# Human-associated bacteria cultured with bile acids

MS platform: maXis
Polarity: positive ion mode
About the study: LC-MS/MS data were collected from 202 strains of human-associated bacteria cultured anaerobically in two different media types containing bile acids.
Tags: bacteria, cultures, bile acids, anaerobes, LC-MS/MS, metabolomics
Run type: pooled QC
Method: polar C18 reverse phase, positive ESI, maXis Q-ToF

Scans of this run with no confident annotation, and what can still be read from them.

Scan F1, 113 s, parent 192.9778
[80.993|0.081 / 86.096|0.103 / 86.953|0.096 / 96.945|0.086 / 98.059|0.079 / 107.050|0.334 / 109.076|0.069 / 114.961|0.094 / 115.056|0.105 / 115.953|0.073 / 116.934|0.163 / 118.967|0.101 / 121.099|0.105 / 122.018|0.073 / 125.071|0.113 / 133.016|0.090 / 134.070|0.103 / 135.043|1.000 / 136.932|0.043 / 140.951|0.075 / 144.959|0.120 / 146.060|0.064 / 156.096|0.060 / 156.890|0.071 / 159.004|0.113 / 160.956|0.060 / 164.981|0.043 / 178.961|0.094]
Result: Formula: undetermined. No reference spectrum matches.

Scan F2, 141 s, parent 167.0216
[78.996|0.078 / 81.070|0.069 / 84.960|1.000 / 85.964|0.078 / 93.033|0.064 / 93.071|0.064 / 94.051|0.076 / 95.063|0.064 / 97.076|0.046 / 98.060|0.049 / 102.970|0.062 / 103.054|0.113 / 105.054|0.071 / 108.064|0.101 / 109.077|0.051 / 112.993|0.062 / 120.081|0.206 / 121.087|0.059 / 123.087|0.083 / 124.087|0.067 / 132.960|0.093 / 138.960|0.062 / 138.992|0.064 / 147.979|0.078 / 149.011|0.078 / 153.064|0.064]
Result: Formula: undetermined. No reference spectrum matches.

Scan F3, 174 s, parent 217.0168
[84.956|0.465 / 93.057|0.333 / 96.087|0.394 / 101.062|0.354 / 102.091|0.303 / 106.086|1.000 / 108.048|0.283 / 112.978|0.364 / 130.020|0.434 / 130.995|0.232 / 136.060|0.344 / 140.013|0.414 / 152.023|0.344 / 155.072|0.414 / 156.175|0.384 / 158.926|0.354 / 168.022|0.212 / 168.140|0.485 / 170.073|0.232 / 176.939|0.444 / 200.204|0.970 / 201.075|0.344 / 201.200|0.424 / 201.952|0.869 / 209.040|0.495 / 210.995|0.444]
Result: Formula: undetermined. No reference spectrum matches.

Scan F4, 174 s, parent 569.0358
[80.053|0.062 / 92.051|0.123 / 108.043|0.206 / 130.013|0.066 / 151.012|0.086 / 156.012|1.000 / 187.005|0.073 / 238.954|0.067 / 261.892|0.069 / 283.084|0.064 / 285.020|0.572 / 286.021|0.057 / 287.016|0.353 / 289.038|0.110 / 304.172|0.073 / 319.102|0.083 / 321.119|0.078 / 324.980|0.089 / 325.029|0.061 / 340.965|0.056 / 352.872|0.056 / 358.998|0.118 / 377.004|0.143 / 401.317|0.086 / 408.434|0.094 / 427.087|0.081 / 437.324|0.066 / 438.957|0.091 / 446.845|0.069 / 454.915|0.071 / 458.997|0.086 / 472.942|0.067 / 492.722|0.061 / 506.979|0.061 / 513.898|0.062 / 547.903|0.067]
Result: Composition C20H19Cl2N8O4S2+; not identified further. A better scan would help confirm this. (p = 0.92).
Peak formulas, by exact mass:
  108.043: C4H4N4+•
  130.013: C4H4NO4+
  156.012: C6H6NO2S+
  427.087: C18H16ClN8OS+

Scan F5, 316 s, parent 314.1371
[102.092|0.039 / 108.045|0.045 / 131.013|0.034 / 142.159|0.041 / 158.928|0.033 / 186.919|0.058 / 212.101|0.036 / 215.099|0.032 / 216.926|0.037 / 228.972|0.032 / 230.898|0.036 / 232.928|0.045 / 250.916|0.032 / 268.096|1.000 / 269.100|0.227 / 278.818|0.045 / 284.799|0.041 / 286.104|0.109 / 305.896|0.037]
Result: Likely Coumarin 314, CCOC(=O)c1cc2cc3c4c(c2oc1=O)CCCN4CCC3 (C18H19NO4, [M+H]+). A better scan would help confirm this. (p = 0.71).
Ranked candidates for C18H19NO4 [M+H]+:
  Coumarin 314, CCOC(=O)c1cc2cc3c4c(c2oc1=O)CCCN4CCC3 (71%)
  none of these (29%)
Peak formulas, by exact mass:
  108.045: C6H6NO+
  268.096: C16H14NO3+

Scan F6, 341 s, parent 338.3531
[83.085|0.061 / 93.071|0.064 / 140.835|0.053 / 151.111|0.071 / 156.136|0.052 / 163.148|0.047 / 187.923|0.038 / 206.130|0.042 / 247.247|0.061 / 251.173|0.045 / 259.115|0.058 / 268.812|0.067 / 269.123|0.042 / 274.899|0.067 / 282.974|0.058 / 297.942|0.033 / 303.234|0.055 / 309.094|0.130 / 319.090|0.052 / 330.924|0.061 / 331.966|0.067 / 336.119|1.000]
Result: Low-mass fragments fit 93.071 C7H9+, 83.085 C6H11+. Formula: undetermined. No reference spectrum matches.
